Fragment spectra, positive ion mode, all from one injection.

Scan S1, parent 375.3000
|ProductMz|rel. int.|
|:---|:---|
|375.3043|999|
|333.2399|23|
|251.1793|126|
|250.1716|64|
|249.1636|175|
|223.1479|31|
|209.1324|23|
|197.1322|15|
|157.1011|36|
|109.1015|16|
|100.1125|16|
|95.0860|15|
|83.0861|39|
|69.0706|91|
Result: Formula candidates: C23H39N2O2+ (score 0.09, explains 37%). Small ions: 157.1011 C12H13+, 109.1015 C8H13+, 100.1125 C6H14N+, 95.0860 C7H11+, 83.0861 C6H11+, 69.0706 C5H9+. Retention 3245 s.

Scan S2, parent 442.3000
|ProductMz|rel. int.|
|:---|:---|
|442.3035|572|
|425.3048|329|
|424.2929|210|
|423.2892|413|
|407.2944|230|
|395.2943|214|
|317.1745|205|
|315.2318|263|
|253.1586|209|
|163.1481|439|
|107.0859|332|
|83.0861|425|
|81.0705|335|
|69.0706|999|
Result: Formula candidates: C20H44NO9+ (score 0.50, explains 54%). If C20H44NO9+: peaks explained: 424.2929 C20H42NO8+, 163.1481 C12H19+, 107.0859 C8H11+, 83.0861 C6H11+, 81.0705 C6H9+, 69.0706 C5H9+. Retention 3191 s.

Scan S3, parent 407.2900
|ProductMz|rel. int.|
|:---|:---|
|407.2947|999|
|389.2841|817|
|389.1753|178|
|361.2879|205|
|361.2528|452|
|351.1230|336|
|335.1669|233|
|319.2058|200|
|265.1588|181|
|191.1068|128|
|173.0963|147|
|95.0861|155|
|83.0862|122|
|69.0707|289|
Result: Small ions: 95.0861 C7H11+, 83.0862 C6H11+, 69.0707 C5H9+. Retention 3210 s.

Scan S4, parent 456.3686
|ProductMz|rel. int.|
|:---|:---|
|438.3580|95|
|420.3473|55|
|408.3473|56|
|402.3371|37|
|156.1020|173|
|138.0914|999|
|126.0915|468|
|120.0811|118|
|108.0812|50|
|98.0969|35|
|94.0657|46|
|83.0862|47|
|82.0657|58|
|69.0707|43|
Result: Tentatively the lipid Cer 26:2;O4 (C26H49NO5, [M+H]+). Confidence 0.50. Retention 3227 s.
Peaks: 69.0707 C5H9+; 82.0657 C5H8N+; 83.0862 C6H11+; 94.0657 C6H8N+; 108.0812 C7H10N+; 120.0811 C8H10N+; 126.0915 C7H12NO+; 138.0914 C8H12NO+; 156.1020 C8H14NO2+; 408.3473 C25H46NO3+ loss of CH4O2; 420.3473 C26H46NO3+ loss of 2 H2O; 438.3580 C26H48NO4+ loss of H2O

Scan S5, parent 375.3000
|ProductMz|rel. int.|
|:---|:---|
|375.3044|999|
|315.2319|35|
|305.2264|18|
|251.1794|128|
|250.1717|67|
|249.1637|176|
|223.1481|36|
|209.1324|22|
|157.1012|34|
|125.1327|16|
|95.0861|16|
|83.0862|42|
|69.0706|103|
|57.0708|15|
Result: Formula candidates: C23H39N2O2+ (score 0.12, explains 45%). Small ions: 157.1012 C12H13+, 125.1327 C9H17+, 95.0861 C7H11+, 83.0862 C6H11+, 69.0706 C5H9+, 57.0708 C4H9+. Retention 3294 s.

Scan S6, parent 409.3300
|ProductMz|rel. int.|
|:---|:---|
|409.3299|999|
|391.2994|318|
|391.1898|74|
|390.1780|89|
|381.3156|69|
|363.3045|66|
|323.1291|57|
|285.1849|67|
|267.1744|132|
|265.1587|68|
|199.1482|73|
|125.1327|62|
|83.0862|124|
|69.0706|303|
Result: Small ions: 125.1327 C9H17+, 83.0862 C6H11+, 69.0706 C5H9+. Retention 3277 s.

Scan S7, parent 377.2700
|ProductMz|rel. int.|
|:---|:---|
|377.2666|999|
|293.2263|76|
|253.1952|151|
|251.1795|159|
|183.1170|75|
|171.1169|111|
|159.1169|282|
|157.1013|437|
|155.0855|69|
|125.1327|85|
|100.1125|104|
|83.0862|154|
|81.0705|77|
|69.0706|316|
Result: Formula candidates: C24H33N4+ (score 0.52, explains 97%). If C24H33N4+: peaks explained: 293.2263 C22H29+, 253.1952 C19H25+, 251.1795 C19H23+, 183.1170 C14H15+, 171.1169 C13H15+, 159.1169 C12H15+, 157.1013 C12H13+, 155.0855 C12H11+, 125.1327 C9H17+, 100.1125 C6H14N+, 83.0862 C6H11+, 81.0705 C6H9+, 69.0706 C5H9+. Retention 3216 s.

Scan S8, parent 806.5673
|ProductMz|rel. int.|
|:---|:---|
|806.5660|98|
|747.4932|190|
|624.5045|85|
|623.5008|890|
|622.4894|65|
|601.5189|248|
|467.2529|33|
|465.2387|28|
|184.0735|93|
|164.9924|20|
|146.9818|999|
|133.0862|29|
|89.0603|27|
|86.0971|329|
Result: Best ion formula, uncertain: C44H82NNaO8P+. Likely class: Glycerophospholipids. Confidence 0.63. Retention 3258 s.
Peaks: 86.0971 C5H12N+; 146.9818 C2H5NaO4P+; 747.4932 C41H73NaO8P+ loss of C3H9N; 806.5660 C44H82NNaO8P+ (precursor)

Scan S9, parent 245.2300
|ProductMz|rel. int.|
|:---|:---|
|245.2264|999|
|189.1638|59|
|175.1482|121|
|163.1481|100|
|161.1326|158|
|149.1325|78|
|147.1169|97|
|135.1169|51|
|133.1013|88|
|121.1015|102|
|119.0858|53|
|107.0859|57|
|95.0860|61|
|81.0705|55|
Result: Unassigned. Retention 3270 s.

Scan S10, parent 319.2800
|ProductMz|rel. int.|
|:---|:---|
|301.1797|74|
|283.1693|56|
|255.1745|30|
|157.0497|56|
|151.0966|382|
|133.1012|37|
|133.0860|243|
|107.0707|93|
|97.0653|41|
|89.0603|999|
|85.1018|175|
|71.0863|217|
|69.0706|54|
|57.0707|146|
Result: Small ions: 107.0707 C4H11O3+, 89.0603 C4H9O2+, 85.1018 C6H13+, 71.0863 C5H11+, 69.0706 C5H9+, 57.0707 C4H9+. Retention 3195 s.

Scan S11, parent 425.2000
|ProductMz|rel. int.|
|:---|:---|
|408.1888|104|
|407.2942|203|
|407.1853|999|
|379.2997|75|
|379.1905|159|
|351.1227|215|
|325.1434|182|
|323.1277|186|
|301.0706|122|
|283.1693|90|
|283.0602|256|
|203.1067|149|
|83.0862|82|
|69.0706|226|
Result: Small ions: 83.0862 C6H11+, 69.0706 C5H9+. Retention 3280 s.

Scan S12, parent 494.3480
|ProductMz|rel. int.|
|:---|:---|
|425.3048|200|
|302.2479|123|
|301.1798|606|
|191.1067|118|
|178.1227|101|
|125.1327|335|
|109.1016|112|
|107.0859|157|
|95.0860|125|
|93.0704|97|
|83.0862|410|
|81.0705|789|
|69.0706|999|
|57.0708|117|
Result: Likely formula C28H44O6 ([M+NH4]+, ion C28H48NO6+). Confidence 0.83. Retention 3213 s.
Peaks: 57.0708 C4H9+; 69.0706 C5H9+; 81.0705 C6H9+; 83.0862 C6H11+; 93.0704 C7H9+; 95.0860 C7H11+; 107.0859 C8H11+; 109.1016 C8H13+; 125.1327 C9H17+; 178.1227 C11H16NO+; 191.1067 C12H15O2+; 302.2479 C20H32NO+

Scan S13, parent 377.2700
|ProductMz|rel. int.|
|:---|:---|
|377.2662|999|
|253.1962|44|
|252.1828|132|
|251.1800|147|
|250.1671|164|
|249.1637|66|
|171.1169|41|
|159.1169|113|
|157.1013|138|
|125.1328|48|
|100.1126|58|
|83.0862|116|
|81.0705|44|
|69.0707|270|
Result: Small ions: 171.1169 C13H15+, 159.1169 C12H15+, 157.1013 C12H13+, 125.1328 C9H17+, 100.1126 C6H14N+, 83.0862 C6H11+, 81.0705 C6H9+, 69.0707 C5H9+. Retention 3268 s.

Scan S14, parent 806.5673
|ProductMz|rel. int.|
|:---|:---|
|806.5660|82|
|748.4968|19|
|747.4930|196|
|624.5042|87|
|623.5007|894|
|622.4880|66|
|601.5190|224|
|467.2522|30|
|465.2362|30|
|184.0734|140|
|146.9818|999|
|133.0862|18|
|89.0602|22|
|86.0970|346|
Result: Best ion formula, uncertain: C44H82NNaO8P+. Likely class: Glycerophospholipids. Confidence 0.63. Retention 3206 s.
Peaks: 86.0970 C5H12N+; 146.9818 C2H5NaO4P+; 747.4930 C41H73NaO8P+ loss of C3H9N; 806.5660 C44H82NNaO8P+ (precursor)

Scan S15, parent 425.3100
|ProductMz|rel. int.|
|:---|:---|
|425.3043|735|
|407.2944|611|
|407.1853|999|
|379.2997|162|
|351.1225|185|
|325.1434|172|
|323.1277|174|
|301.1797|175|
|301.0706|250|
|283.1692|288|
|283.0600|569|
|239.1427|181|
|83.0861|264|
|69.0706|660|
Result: Small ions: 83.0861 C6H11+, 69.0706 C5H9+. Retention 3313 s.

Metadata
Sample origin: Aspergillus nidulans
Acquired on: Q Exactive
Preparation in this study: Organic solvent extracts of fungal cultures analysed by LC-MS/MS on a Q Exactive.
Extract: organic solvent extract
Strain: FGSC A4
Genotype: wild type
Title: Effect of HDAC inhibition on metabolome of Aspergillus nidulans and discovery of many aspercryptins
